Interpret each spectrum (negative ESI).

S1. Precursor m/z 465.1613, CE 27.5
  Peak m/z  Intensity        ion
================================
   59.0137         14  C2H3O2-
   61.9883         17
  165.0196         22  C8H5O4-
  177.0192         11  C9H5O4-
  179.0352         41  C9H7O4-
  180.0429         30 C9H8O4-•
  194.0587         19 C10H10O4-•
  195.0664        100 C10H11O4-
  225.0770         28 C11H13O5-
  357.1191         28 C16H21O9-
Assignment: Tentative composition C19H29O13-. (p = 0.78).

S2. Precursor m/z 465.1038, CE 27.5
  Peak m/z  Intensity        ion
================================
   59.0138         20  C2H3O2-
  124.0168          9
  125.0247        100  C6H5O3-
  151.0040         12
  152.0118         14 C7H4O4-•
  153.0198          9  C7H5O4-
  259.0614         12 C14H11O5-
  285.0403         27 C15H9O6-
  437.1084         16 C20H21O11-
  465.1033         94 precursor
Assignment: Likely O=C1c2c(O)cc(O)cc2OC(c2ccc(O)c(OC3OC(CO)C(O)C(O)C3O)c2)C1O or a close isomer (C21H22O12, [M-H]-). (p = 0.71).

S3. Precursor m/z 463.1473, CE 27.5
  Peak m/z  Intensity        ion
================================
   59.0138          7  C2H3O2-
   75.0088          6  C2H3O3-
  198.0675          9 C11H8N3O-
  241.0731         63 C12H9N4O2-
  242.0783         19
  243.0882          8
  285.0992          9
  377.1469          6 C17H21N4O6-
  419.1573        100 C19H23N4O7-
  420.1607         14
Assignment: Ion C20H23N4O9-, likely [M-H]- of C20H24N4O9; structure open. (p = 0.81).

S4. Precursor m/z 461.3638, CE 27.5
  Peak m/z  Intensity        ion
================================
  135.0818          3
  150.0689          3
  163.0768        100 C10H11O2-
  164.0800          6
  235.0979          4 C13H15O4-
  461.3631         55 precursor
Assignment: Tentatively Cc1c(C)c2c(c(C)c1O)CCC(C)(CCCC(C)CCCC(C)(O)CCCC(C)(C)O)O2 or a related isomer (C29H50O4, [M-H]-). (p = 0.51).
Possible structures for C29H50O4 [M-H]- (probability): Cc1c(C)c2c(c(C)c1O)CCC(C)(CCCC(C)CCCC(C)(O)CCCC(C)(C)O)O2 0.17 | Cc1c(C)c2c(c(C)c1O)CC(OO)C(C)(CCCC(C)CCCC(C)CCCC(C)C)O2 0.12 | CC1=C(C)C(=O)C(CCC(C)(O)CCCC(C)CCCC(C)CCCC(C)CO)=C(C)C1=O 0.09 | something else 0.62

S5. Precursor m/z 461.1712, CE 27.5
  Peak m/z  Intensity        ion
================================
   59.0138         44  C2H3O2-
   71.0138         24  C3H3O2-
   85.0408         22 C3H5N2O-
   89.0246         33  C3H5O3-
  101.0246         17  C4H5O3-
  128.0357         55 C5H6NO3-
  131.0465         20 C4H7N2O3-
  200.0679         18
  329.1103         22
  363.0981        100 C20H15N2O5-
Assignment: Tentative composition C26H25N2O6-. (p = 0.56).

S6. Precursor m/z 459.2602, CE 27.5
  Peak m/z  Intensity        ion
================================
   59.0138        100  C2H3O2-
   71.0139          4
   89.0244          3
Assignment: Ion C23H39O9-, likely [M-H]- of C23H40O9; structure open. (p = 0.74).

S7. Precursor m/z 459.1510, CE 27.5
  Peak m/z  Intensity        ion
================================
   59.0138          5  C2H3O2-
   71.0139          4
  133.0298         27  C8H5O2-
  135.0455         10  C8H7O2-
  161.0247        100  C9H5O3-
  162.0281          6
  179.0352          7  C9H7O4-
  459.1508         71 precursor
Assignment: Tentatively CC(O)(CO)C(O)COC1OC(COC(=O)C=Cc2ccc(O)c(O)c2)C(O)C(O)C1O or a related isomer (C20H28O12, [M-H]-). Likely class: Fatty Acyls. (p = 0.51).

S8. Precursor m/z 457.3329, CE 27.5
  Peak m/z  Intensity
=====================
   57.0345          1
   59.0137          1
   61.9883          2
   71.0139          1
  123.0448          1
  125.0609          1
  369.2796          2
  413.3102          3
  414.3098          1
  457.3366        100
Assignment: Small ions: 125.0609 C7H9O2-, 123.0448 C7H7O2-, 71.0139 C3H3O2-, 59.0137 C2H3O2-, 57.0345 C3H5O-.

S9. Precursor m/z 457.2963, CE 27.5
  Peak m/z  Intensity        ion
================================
   57.0344         10   C3H5O-
   59.0139         13  C2H3O2-
   61.9883         10
  125.0610         11  C7H9O2-
  369.2785          8
  395.2953          7 C27H39O2-
  397.2761         12 C26H37O3-
  411.2903         23 C27H39O3-
  413.3070        100 C27H41O3-
  414.3112         17
Assignment: Tentative composition C28H41O5-. (p = 0.73).

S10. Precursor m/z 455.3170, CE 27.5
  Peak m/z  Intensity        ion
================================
  393.2796          1 C27H37O2-
  409.3112          1 C28H41O2-
  411.3248          1
  455.3156        100 precursor
Assignment: Tentative composition C29H43O4-. (p = 0.52).

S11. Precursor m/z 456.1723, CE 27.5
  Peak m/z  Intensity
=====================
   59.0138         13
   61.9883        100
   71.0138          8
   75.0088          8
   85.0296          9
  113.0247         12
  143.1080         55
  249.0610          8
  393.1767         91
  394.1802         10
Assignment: Formula candidates: C17H30NO13-, score 0.81. If C17H30NO13-: main product ions: 249.0610 C9H13O8-, 143.1080 C8H15O2-, 113.0247 C5H5O3-, 85.0296 C4H5O2-, 75.0088 C2H3O3-, 71.0138 C3H3O2-, 59.0138 C2H3O2-.

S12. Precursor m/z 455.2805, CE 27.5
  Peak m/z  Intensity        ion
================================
   71.0503         12   C4H7O-
  219.1392          4 C14H19O2-
  325.2173         27 C22H29O2-
  326.2213          4
  340.2412          2
  372.2309          2
  383.2230         27 C24H31O4-
  384.2266          4
  411.2900          6 C27H39O3-
  455.2782        100 precursor
Assignment: Tentative composition C28H39O5-. (p = 0.66).

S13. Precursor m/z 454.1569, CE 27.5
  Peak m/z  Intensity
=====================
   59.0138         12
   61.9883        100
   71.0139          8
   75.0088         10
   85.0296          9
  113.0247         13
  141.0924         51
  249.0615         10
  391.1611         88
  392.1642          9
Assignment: Formula candidates: C17H28NO13-, score 0.73. If C17H28NO13-: peaks explained: 249.0615 C9H13O8-, 141.0924 C8H13O2-, 113.0247 C5H5O3-, 85.0296 C4H5O2-, 75.0088 C2H3O3-, 71.0139 C3H3O2-, 59.0138 C2H3O2-.

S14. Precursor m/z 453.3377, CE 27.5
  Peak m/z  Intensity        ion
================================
  279.2325          1 C18H31O2-
  407.3312          1 C29H43O-
  453.3377        100 precursor
Assignment: Composition C30H45O3-; not identified further. (p = 1.00).

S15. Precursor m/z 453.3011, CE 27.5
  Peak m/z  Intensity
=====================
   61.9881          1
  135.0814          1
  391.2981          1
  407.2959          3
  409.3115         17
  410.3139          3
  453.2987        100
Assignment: Neutral losses: CO2 to 409.3115, CH2O2 to 407.2959. Formula candidates: C29H41O4-, score 0.82. If C29H41O4-: peaks explained: 409.3115 C28H41O2-, 407.2959 C28H39O2-, 135.0814 C9H11O-.

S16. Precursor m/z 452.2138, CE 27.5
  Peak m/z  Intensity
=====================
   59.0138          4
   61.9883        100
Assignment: Formula candidates: C19H34NO11-, score 0.75.

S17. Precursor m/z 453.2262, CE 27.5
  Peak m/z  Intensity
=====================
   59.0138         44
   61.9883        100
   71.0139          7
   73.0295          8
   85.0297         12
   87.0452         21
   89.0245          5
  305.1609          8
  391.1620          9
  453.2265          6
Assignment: Small ions: 87.0452 C4H7O2-, 85.0297 C4H5O2-, 73.0295 C3H5O2-, 71.0139 C3H3O2-, 59.0138 C2H3O2-.

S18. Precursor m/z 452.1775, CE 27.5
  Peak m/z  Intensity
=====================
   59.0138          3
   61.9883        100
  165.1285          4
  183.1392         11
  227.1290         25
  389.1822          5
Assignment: Formula candidates: C18H30NO12-, score 0.84. If C18H30NO12-: fragments: 227.1290 C12H19O4-, 183.1392 C11H19O2-.

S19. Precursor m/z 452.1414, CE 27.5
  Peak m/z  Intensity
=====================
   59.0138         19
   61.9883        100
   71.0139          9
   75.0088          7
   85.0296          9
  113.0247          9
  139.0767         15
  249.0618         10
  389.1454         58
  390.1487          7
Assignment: Neutral losses: C8H13NO5 to 249.0618. Small ions: 139.0767 C8H11O2-, 113.0247 C5H5O3-, 85.0296 C4H5O2-, 75.0088 C2H3O3-, 71.0139 C3H3O2-, 59.0138 C2H3O2-. Formula candidates: C17H26NO13-, score 0.48.

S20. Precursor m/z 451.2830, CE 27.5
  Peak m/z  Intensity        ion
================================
   78.9591         14     O3P-
  110.9855         11  CH4O4P-
  167.0116         12 C4H8O5P-
  283.2642        100 C18H35O2-
  284.2676         12
  451.2831         27 precursor
Assignment: Likely CCCCCCCCCCCCCCCCCC(=O)OCC(O)COP(=O)(O)OC or a close isomer (C22H45O7P, [M-H]-). (p = 0.72).
Possible structures for C22H45O7P [M-H]- (probability): CCCCCCCCCCCCCCCCCC(=O)OCC(O)COP(=O)(O)OC 0.72 | CCCCCCCCCCCCCCCCCC(=O)OC(CO)COP(=O)(O)OC (in silico) 0.03 | something else 0.25

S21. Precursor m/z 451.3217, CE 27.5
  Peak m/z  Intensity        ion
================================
  219.1394          1 C14H19O2-
  233.1545          2 C15H21O2-
  299.2027          2 C20H27O2-
  339.2331         14 C23H31O2-
  340.2358          2
  353.2484          2 C24H33O2-
  354.2566          6 C24H34O2-•
  386.2462         13
  387.2488          2
  451.3216        100 precursor
Assignment: Tentative composition C30H43O3-. (p = 0.87).

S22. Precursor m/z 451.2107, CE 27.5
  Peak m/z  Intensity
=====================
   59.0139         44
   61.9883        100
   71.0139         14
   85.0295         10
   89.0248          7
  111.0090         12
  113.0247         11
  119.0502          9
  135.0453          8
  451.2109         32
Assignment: Small ions: 113.0247 C5H5O3-, 111.0090 C5H3O3-, 89.0248 C3H5O3-, 85.0295 C4H5O2-, 71.0139 C3H3O2-, 59.0139 C2H3O2-. Formula candidates: C19H35N2O8S-, score 0.18.

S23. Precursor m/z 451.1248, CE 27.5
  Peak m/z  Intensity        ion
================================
   81.0346          5   C5H5O-
   83.0139          9  C4H3O2-
  109.0296          5  C6H5O2-
  123.0454         36  C7H7O2-
  125.0246         37  C6H5O3-
  167.0353        100  C8H7O4-
  168.0389          5
  271.0608          5 C15H11O5-
  289.0718         78 C15H13O6-
  290.0752          8
Assignment: Tentatively Sieboldin, O=C(CCc1ccc(O)c(O)c1)c1c(O)cc(OC2OC(CO)C(O)C(O)C2O)cc1O or a related isomer (C21H24O11, [M-H]-). Likely class: Flavonoids. (p = 0.52).

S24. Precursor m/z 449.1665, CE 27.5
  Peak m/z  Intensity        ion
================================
   59.0138        100  C2H3O2-
   61.9884          5
  137.0246          4
  153.0560         11  C8H9O3-
  212.0691          6
  227.0926         17 C11H15O5-
Assignment: Tentatively COc1cc(CC(O)CO)cc(OC)c1OC1OC(CO)C(O)C(O)C1O or a related isomer (C17H26O10, [M+CH3COO]-). (p = 0.56).
Possible structures for C17H26O10 [M+CH3COO]- (probability): COc1cc(CC(O)CO)cc(OC)c1OC1OC(CO)C(O)C(O)C1O 0.56 | something else 0.44

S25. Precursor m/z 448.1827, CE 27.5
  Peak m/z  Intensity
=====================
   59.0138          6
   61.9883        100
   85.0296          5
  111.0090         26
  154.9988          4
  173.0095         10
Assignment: Formula candidates: C19H30NO11-, score 0.73. If C19H30NO11-: main product ions: 173.0095 C6H5O6-, 111.0090 C5H3O3-, 85.0296 C4H5O2-, 59.0138 C2H3O2-.

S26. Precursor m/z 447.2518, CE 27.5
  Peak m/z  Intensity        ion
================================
   78.9591          6     O3P-
  110.9854          5  CH4O4P-
  185.0223          4
  221.0820          8 C12H13O4-
  279.2329        100 C18H31O2-
  280.2364         13
Assignment: Tentatively CCCCCC=CCC=CCCCCCCCC(=O)OCC(O)COP(=O)(O)OC or a related isomer (C22H41O7P, [M-H]-). Likely class: Glycerophospholipids. (p = 0.54).
Possible structures for C22H41O7P [M-H]- (probability): CCCCCC=CCC=CCCCCCCCC(=O)OCC(O)COP(=O)(O)OC 0.54 | CCCCCC=CCC=CCCCCCCCC(=O)OC(CO)COP(=O)(O)OC (in silico) 0.06 | something else 0.40

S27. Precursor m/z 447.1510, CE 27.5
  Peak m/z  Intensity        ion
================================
   59.0138         98  C2H3O2-
   71.0139         10  C3H3O2-
   89.0245          9  C3H5O3-
  121.0297          8  C7H5O2-
  165.0196         16  C8H5O4-
  180.0430         31 C9H8O4-•
  195.0299          9  C9H7O5-
  195.0665         36 C10H11O4-
  210.0534         17 C10H10O5-•
  225.0770        100 C11H13O5-
Assignment: Ion C19H27O12-, likely [M+CH3COO]- of C17H24O10; structure open. (p = 0.87).
Possible structures for C17H24O10 [M+CH3COO]- (probability): COc1cc(C(=O)CCO)cc(OC)c1OC1OC(CO)C(O)C(O)C1O (in silico) 0.16 | COc1cc(C2OC2CO)cc(OC)c1OC1OC(CO)C(O)C(O)C1O 0.06 | something else 0.78

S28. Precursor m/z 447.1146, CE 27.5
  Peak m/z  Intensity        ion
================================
   59.0138          5  C2H3O2-
   71.0139          8  C3H3O2-
   85.0296          4
  108.0219         46 C6H4O2-•
  109.0300         14  C6H5O2-
  152.0117         89 C7H4O4-•
  153.0191          7  C7H5O4-
  163.0406          3
  315.0724          4 C13H15O9-
  447.1142        100 precursor
Assignment: Tentatively O=C(O)c1cc(OC2OC(CO)C(O)C(O)C2OC2OCC(O)(CO)C2O)ccc1O or a related isomer (C18H24O13, [M-H]-). Likely class: Organooxygen compounds. (p = 0.64).
Possible structures for C18H24O13 [M-H]- (probability): O=C(O)c1cc(OC2OC(CO)C(O)C(O)C2OC2OCC(O)(CO)C2O)ccc1O 0.64 | something else 0.36

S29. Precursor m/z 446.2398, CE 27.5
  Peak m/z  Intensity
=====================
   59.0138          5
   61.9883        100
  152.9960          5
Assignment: Formula candidates: C21H36NO9-, score 0.51.

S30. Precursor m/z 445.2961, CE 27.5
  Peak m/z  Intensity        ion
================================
   59.0138          3  C2H3O2-
  111.0455          2  C6H7O2-
  263.0922          2 C14H15O5-
  355.2657          3 C24H35O2-
  371.2958          1 C25H39O2-
  383.2954          2 C26H39O2-
  399.2910          4 C26H39O3-
  401.3065         10 C26H41O3-
  402.3111          2
  445.2981        100 precursor
Assignment: Tentative composition C27H41O5-. (p = 0.77).

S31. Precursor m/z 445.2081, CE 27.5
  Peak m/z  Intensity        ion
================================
   59.0138         26  C2H3O2-
   61.9883         12
   71.0139         20  C3H3O2-
   75.0088         22  C2H3O3-
   85.0296         25  C4H5O2-
   99.0090         12  C4H3O3-
  113.0246         30  C5H5O3-
  195.1392         91 C12H19O2-
  249.0616         26 C9H13O8-
  445.2069        100 precursor
Assignment: Tentative composition C21H33O10-. (p = 0.88).

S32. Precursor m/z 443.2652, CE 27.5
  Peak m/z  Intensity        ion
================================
   59.0138        100  C2H3O2-
   61.9884          4
Assignment: Ion C23H39O8-, likely [M-H]- of C23H40O8; structure open. (p = 0.87).

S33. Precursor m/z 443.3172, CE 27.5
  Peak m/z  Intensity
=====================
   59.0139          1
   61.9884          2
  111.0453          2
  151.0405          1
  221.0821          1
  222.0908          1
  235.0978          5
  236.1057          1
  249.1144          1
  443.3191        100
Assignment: Small ions: 111.0453 C6H7O2-, 59.0139 C2H3O2-.

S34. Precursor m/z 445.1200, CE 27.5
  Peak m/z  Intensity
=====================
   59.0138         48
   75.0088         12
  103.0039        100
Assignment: Formula candidates: C15H25O15-, score 0.85; C16H21N4O11-, score 0.10. If C15H25O15-: main product ions: 103.0039 C3H3O4-, 75.0088 C2H3O3-, 59.0138 C2H3O2-.

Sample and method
Study organism: Ziziphus jujuba
Acquired on: Q Exactive
Dataset: Reference metabolome of Ziziphus jujuba, several tissues, redundant spectra removed
